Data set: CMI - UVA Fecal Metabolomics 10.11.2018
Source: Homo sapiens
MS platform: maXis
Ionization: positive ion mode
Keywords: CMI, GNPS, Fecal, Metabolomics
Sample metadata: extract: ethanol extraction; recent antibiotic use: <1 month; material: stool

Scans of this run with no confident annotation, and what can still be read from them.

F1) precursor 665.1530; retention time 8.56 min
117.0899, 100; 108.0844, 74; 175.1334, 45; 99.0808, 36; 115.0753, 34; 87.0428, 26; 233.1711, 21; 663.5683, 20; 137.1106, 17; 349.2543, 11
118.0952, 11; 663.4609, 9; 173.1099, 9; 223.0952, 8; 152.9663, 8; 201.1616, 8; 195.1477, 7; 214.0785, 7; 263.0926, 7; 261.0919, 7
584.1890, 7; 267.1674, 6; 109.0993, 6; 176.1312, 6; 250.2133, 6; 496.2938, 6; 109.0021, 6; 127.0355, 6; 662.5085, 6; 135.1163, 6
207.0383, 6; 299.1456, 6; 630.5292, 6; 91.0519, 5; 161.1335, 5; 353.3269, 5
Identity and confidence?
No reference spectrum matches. Formula: undetermined. Small ions: 135.1163 C10H15+, 115.0753 C6H11O2+, 99.0808 C6H11O+.

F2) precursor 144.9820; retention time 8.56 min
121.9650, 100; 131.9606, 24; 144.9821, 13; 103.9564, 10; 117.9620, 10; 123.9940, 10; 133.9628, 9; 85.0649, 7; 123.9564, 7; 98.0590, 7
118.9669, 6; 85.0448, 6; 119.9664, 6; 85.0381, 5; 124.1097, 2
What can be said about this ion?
Reads as inorganic or metal-containing ion. Estimated probability 0.80.

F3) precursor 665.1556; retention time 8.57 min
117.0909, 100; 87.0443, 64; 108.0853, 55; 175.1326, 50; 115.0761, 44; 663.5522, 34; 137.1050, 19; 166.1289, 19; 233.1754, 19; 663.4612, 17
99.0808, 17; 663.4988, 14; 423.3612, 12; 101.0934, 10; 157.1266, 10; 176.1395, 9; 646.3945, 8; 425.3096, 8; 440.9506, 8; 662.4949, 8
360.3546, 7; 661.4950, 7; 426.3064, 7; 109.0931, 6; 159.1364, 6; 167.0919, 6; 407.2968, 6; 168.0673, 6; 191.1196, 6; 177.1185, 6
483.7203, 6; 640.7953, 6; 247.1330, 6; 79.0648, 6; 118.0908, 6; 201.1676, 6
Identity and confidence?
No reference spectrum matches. Formula: undetermined. Small ions: 117.0909 C6H13O2+, 99.0808 C6H11O+, 87.0443 C4H7O2+.

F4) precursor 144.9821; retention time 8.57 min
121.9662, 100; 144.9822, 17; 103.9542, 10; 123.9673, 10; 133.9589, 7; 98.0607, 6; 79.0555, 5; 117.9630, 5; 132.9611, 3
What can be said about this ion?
Reads as inorganic or metal-containing ion. Estimated probability 0.80.

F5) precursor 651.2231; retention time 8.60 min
337.1064, 100 C20H17O5+; 338.1089, 28; 264.2641, 18; 227.0875, 16; 282.2750, 12; 648.4269, 9; 649.4780, 9; 81.0307, 9 C3H6NaO+; 227.1798, 9 C17H23+; 648.4902, 8
139.1517, 8; 149.0610, 8; 622.1652, 8; 633.6385, 8; 139.0715, 7; 649.4145, 7; 209.0816, 7 C11H13O4+; 332.1384, 7; 125.1310, 7; 252.2703, 7
95.0502, 7; 305.0144, 7; 151.1109, 6 C10H15O+; 169.0785, 6; 217.1215, 6 C14H17O2+; 254.9400, 6; 87.0427, 6; 166.1267, 6; 366.1044, 6; 127.0554, 6
183.0854, 6 C6H15O6+; 271.1558, 6; 79.0542, 6 C6H7+; 209.1091, 6; 406.0789, 6; 107.0471, 6 C5H8NaO+
Annotation?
Best ion formula, uncertain: C36H36NaO10+. A better scan would help confirm this. Estimated probability 0.77.

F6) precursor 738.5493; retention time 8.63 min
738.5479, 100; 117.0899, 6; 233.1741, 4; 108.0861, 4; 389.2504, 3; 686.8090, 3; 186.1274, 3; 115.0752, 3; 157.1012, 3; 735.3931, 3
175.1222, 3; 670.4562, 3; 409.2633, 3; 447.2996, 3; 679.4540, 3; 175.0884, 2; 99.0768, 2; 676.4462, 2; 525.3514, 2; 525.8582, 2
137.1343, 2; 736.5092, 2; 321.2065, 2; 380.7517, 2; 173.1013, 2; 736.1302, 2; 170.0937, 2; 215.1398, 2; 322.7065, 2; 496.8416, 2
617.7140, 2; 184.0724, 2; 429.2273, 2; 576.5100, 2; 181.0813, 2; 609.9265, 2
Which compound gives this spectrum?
The ion is C40H77NNaO9+. Another ion of the same compound would help confirm this.

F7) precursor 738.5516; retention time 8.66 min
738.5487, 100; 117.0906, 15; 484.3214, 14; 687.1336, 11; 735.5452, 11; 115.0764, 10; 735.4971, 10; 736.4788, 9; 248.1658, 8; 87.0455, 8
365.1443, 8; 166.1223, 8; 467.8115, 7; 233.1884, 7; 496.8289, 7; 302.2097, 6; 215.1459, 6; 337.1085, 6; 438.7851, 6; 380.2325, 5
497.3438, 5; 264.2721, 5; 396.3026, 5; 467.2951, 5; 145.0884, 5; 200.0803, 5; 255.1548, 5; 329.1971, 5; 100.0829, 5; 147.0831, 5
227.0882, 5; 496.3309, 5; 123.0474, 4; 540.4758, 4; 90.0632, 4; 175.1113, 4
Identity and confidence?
Best ion formula, uncertain: C40H77NNaO9+. Another ion of the same compound would help confirm this.

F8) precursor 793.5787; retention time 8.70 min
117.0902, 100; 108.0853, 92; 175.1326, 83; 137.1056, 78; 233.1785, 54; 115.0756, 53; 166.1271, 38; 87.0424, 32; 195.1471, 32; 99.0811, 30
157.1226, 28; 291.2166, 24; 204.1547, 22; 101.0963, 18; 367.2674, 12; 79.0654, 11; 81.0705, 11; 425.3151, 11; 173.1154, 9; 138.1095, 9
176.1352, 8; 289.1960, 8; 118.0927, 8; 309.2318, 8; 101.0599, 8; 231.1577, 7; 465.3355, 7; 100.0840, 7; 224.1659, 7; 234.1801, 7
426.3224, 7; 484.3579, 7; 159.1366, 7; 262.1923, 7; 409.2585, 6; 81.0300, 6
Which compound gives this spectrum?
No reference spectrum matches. Formula: undetermined. Small ions: 157.1226 C9H17O2+, 115.0756 C6H11O2+, 101.0963 C6H13O+, 101.0599 C5H9O2+.

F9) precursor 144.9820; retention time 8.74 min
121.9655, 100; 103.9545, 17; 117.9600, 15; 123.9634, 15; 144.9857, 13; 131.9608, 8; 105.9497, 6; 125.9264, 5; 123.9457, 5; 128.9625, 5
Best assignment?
Reads as inorganic or metal-containing ion. Estimated probability 0.80.

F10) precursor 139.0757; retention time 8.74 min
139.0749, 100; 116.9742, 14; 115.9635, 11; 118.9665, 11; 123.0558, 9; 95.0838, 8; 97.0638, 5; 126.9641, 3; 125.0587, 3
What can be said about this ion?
Likely formula C8H10O2 ([M+H]+, ion C8H11O2+).

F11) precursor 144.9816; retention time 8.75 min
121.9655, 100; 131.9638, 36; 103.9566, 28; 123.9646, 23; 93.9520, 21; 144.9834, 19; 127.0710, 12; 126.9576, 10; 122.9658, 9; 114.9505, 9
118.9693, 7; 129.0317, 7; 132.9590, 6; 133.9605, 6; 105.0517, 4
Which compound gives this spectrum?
Reads as inorganic or metal-containing ion. Estimated probability 0.80.

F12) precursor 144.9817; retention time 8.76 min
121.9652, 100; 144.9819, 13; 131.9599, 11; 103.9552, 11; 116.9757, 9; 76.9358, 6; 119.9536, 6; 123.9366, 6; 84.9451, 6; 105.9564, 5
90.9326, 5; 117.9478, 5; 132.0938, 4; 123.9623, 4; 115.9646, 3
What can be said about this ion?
Reads as inorganic or metal-containing ion. Estimated probability 0.80.

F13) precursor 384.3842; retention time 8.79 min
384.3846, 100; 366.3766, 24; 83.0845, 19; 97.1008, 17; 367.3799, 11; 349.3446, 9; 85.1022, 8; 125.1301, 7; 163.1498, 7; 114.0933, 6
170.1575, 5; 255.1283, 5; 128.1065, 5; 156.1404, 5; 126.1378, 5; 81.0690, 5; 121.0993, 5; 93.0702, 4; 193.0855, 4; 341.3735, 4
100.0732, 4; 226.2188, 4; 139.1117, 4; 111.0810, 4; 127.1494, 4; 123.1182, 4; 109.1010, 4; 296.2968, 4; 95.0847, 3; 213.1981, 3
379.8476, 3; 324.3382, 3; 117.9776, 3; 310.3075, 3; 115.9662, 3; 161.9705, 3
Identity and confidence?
Best ion formula, uncertain: C24H50NO2+.

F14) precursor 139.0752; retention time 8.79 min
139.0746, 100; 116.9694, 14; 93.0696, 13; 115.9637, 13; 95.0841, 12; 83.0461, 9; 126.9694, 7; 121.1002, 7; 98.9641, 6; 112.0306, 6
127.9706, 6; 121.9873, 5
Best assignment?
Best ion formula, uncertain: C8H11O2+.

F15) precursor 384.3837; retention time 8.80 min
384.3849, 100 C24H50NO2+ (precursor); 366.3730, 31 C24H48NO+ loss of H2O; 83.0857, 24 C6H11+; 97.1006, 21 C7H13+; 111.1173, 14 C8H15+; 95.0865, 9; 85.1007, 8 C6H13+; 349.3483, 8; 268.2650, 7; 135.1156, 7
125.1311, 6; 149.1343, 6; 331.3338, 6; 137.1289, 4; 367.3786, 4; 128.1040, 4; 139.1451, 4; 114.0868, 3; 97.0642, 3 C6H9O+; 121.1003, 3 C9H13+
368.3832, 3; 249.2629, 3; 128.1432, 3 C8H18N+; 93.0711, 3; 156.1368, 3; 198.1843, 3 C12H24NO+ loss of C12H26O; 275.2769, 3; 111.0806, 3 C7H11O+; 161.9707, 3; 177.1692, 3
100.0760, 2 C5H10NO+; 332.3489, 2; 86.1013, 2; 123.1185, 2; 356.8219, 2; 109.1039, 2
Annotation?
The ion is C24H50NO2+. A better scan would help confirm this. Estimated probability 0.96.

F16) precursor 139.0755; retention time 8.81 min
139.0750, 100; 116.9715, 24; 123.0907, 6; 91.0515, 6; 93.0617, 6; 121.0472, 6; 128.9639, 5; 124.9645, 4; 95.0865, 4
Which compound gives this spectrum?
Likely formula C8H10O2 ([M+H]+, ion C8H11O2+).
